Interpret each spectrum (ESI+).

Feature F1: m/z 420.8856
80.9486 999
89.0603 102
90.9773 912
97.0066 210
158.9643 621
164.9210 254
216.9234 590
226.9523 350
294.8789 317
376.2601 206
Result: Reads as inorganic or metal-containing ion. Elutes at 0.5 min. CE 27.5.

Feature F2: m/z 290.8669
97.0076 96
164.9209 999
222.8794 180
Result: Reads as inorganic or metal-containing ion. Elutes at 0.5 min. CE 27.5.

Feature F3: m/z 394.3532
89.0603 970
97.0060 234
97.0087 254
107.0708 147 C4H11O3+
133.0862 908
177.1121 207
195.1232 999 C8H19O5+
287.9869 132
299.0005 155
377.2636 169
Result: Ion C21H48NO5+, likely [M+NH4]+ of C21H44O5; structure open. Class: Organooxygen compounds. Elutes at 0.5 min. CE 27.5.
Possible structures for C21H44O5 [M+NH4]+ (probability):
- 2-[2-[2-(2-tridecoxyethoxy)ethoxy]ethoxy]ethanol, CCCCCCCCCCCCCOCCOCCOCCOCCO, p=0.23
- CCCCCCCCCCCC(C)OCCOCCOCCOCCO (in silico), p=0.04
- other, p=0.73

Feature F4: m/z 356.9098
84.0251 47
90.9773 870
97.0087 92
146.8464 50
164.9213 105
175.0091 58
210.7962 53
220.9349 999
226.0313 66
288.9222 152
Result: Reads as inorganic or metal-containing ion. This scan alone may not settle the call. Elutes at 0.5 min. CE 27.5.

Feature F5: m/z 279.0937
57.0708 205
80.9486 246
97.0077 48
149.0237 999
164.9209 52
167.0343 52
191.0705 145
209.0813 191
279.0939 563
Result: Best ion formula, uncertain: C18H16OP+. Some main peaks are unassigned, so the spectrum may be mixed. The spectrum may be mixed. Elutes at 0.5 min. CE 27.5.

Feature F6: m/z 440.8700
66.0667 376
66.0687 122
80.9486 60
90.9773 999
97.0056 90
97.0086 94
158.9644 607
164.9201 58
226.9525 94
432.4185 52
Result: Reads as inorganic or metal-containing ion. Elutes at 0.5 min. CE 27.5.

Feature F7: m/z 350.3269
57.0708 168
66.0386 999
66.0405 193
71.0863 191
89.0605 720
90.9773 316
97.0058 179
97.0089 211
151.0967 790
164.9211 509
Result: Ion C19H44NO4+, likely [M+NH4]+ of C19H40O4; structure open. Some main peaks are unassigned, so the spectrum may be mixed. Elutes at 0.5 min. CE 27.5.

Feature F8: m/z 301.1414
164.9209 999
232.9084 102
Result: Composition C16H22NaO4+; not identified further. This ion alone may not settle the call. Some main peaks are unassigned, so the spectrum may be mixed. The spectrum may be mixed. Elutes at 0.5 min. CE 27.5.

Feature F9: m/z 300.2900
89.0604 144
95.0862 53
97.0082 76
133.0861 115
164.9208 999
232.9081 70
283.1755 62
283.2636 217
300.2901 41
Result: Best ion formula, uncertain: C18H38NO2+. Some main peaks are unassigned, so the spectrum may be mixed. The spectrum may be mixed. Elutes at 0.5 min. CE 27.5.

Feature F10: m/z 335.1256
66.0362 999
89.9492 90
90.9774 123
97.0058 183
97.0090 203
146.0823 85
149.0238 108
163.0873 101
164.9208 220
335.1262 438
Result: Composition C19H20NaO4+; not identified further. This ion alone may not settle the call. Some main peaks are unassigned, so the spectrum may be mixed. Elutes at 0.5 min. CE 27.5.

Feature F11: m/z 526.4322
89.0604 719
96.0479 118
97.0064 462
133.0862 999
149.1175 200 C7H17O3+
164.9208 209
259.8260 117
327.2016 178 C14H31O8+
367.9657 122
445.6603 121
Result: Ion C27H60NO8+, likely [M+NH4]+ of C27H56O8; structure open. Class: Organooxygen compounds. Elutes at 0.5 min. CE 27.5.
Possible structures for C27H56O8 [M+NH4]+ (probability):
- CCCCCCCCCCCCCOCCOCCOCCOCCOCCOCCOCCO, p=0.44
- CC(C)CCCCCCCCCCOCCOCCOCCOCCOCCOCCOCCO, p=0.08
- other, p=0.48

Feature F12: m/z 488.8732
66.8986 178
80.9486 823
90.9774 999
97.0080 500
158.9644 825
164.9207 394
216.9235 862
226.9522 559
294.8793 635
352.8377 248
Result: Reads as inorganic or metal-containing ion. Elutes at 0.5 min. CE 27.5.

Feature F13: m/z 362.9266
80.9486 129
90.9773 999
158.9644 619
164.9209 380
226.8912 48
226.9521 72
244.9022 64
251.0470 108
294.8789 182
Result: Reads as inorganic or metal-containing ion. Elutes at 0.6 min. CE 27.5.

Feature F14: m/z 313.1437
91.0549 999 C7H7+
97.0066 60
149.0237 320 C8H5O3+
159.0208 48
209.0813 57 C11H13O4+
215.0836 49
Result: Likely Benzyl butyl phthalate, CCCCOC(=O)c1ccccc1C(=O)OCc1ccccc1 or a close isomer (C19H20O4, [M+H]+). Class: Benzene and substituted derivatives. Elutes at 0.6 min. CE 27.5.
Possible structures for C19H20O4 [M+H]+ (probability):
- Benzyl butyl phthalate, CCCCOC(=O)c1ccccc1C(=O)OCc1ccccc1, p=0.83
- other, p=0.17

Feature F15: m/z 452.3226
89.0603 779 C4H9O2+
107.0707 209 C4H11O3+
133.0862 312 C6H13O3+
145.1227 781 C8H17O2+
155.0706 625 C8H11O3+
163.1331 999 C8H19O3+
217.1073 371 C10H17O5+
239.1494 185 C10H23O6+
255.1595 236
317.1960 475
Result: Likely Bis[2-(2-butoxyethoxy)ethyl] hexandioate, CCCCOCCOCCOC(=O)CCCCC(=O)OCCOCCOCCCC or a close isomer (C22H42O8, [M+NH4]+). Elutes at 0.6 min. CE 27.5.
Possible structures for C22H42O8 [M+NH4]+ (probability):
- Bis[2-(2-butoxyethoxy)ethyl] hexandioate, CCCCOCCOCCOC(=O)CCCCC(=O)OCCOCCOCCCC, p=0.39
- other, p=0.61

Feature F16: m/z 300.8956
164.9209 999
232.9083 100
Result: Reads as inorganic or metal-containing ion. Elutes at 0.6 min. CE 27.5.

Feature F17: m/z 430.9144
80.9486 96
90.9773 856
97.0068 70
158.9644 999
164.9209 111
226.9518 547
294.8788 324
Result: Reads as salt cluster ion (C6H6O12Na7+). Elutes at 0.6 min. CE 27.5.

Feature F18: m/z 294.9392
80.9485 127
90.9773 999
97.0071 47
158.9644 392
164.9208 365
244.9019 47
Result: Reads as inorganic or metal-containing ion. Elutes at 0.6 min. CE 27.5.

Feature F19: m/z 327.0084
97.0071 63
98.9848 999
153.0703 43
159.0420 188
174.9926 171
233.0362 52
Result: Best ion formula, uncertain: C9H19Cl3O4P+. Elutes at 0.6 min. CE 27.5.

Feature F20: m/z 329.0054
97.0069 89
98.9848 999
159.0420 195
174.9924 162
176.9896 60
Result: Best ion formula, uncertain: C9H19Cl3O4P+. The selected precursor is its M+2 isotope peak. Elutes at 0.6 min. CE 27.5.

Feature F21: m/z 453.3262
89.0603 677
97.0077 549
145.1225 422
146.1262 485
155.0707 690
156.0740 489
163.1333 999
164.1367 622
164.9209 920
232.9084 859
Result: Composition C22H46NO8+; not identified further. The selected precursor is its M+1 isotope peak. Elutes at 0.6 min. CE 27.5.

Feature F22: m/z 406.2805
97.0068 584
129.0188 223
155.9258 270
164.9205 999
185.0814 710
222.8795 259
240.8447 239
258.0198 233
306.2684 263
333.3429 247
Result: Best ion formula, uncertain: C20H40NO7+. The call may need more than this one scan. Some main peaks are unassigned, so the spectrum may be mixed. Elutes at 0.6 min. CE 27.5.

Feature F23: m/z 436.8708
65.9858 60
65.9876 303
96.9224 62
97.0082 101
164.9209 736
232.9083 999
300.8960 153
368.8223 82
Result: Reads as inorganic or metal-containing ion. Elutes at 0.6 min. CE 27.5.

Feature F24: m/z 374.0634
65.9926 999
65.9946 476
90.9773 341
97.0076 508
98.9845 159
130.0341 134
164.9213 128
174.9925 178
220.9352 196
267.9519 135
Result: Reads as inorganic or metal-containing ion. This scan alone may not settle the call. Elutes at 0.6 min. CE 27.5.

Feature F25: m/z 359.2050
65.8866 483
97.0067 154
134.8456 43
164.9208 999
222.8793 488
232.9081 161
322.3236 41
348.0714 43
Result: Best ion formula, uncertain: C21H28NO4+. The selected precursor is its M+1 isotope peak. Elutes at 0.6 min. CE 27.5.

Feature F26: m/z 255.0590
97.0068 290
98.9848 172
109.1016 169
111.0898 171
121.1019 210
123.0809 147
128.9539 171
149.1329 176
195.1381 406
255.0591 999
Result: No confident match or formula. Elutes at 0.6 min. CE 27.5.

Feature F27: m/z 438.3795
89.0604 926
90.9773 258
97.0071 416
133.0863 999
164.9206 465
166.9167 154
177.1126 102
234.9035 117
239.1492 669 C10H23O6+
336.9733 98
Result: Ion C23H52NO6+, likely [M+NH4]+ of C23H48O6; structure open. Class: Organooxygen compounds. Elutes at 0.6 min. CE 27.5.
Possible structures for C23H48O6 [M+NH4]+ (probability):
- 2-[2-[2-[2-(2-tridecoxyethoxy)ethoxy]ethoxy]ethoxy]ethanol, CCCCCCCCCCCCCOCCOCCOCCOCCOCCO, p=0.15
- CCCCCCCCCCCC(C)OCCOCCOCCOCCOCCO (in silico), p=0.08
- other, p=0.77

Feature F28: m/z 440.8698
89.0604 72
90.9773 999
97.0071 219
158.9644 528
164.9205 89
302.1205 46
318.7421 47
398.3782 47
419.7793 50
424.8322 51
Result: Reads as inorganic or metal-containing ion. Elutes at 0.6 min. CE 27.5.

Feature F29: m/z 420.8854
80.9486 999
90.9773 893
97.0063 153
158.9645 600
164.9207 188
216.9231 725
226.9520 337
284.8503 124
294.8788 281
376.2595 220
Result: Reads as inorganic or metal-containing ion. Elutes at 0.6 min. CE 27.5.

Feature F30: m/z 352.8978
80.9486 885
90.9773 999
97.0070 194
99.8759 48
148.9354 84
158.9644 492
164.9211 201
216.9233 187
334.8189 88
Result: Reads as inorganic or metal-containing ion. Elutes at 0.7 min. CE 27.5.

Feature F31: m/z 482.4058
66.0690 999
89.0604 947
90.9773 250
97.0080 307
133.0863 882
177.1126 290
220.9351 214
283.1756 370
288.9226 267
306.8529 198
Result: Ion C25H56NO7+, likely [M+NH4]+ of C25H52O7; structure open. Some main peaks are unassigned, so the spectrum may be mixed. Elutes at 0.7 min. CE 27.5.

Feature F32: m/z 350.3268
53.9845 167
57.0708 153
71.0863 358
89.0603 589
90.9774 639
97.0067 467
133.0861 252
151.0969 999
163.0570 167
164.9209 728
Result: Composition C19H44NO4+; not identified further. This scan alone may not settle the call. Some main peaks are unassigned, so the spectrum may be mixed. Elutes at 0.7 min. CE 27.5.

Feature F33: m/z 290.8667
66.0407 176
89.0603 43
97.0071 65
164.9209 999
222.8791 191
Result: Reads as inorganic or metal-containing ion. Elutes at 0.7 min. CE 27.5.

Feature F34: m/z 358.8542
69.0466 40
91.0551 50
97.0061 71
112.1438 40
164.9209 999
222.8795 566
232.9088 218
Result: Reads as inorganic or metal-containing ion. The spectrum may be mixed. Elutes at 0.7 min. CE 27.5.

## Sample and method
Organism or sample type: Homo sapiens
Acquired on: Thermo Q Exactive Orbitrap
Study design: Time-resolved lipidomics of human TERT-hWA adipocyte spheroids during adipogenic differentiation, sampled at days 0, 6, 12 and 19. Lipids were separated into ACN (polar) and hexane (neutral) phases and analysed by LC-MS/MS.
Extract: ACN phase
Treatment: adipogenic differentiation cocktail
Material: Adipocyte spheroids
Method: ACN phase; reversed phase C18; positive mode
Time: day 0
Strain: TERT-hWA
Study: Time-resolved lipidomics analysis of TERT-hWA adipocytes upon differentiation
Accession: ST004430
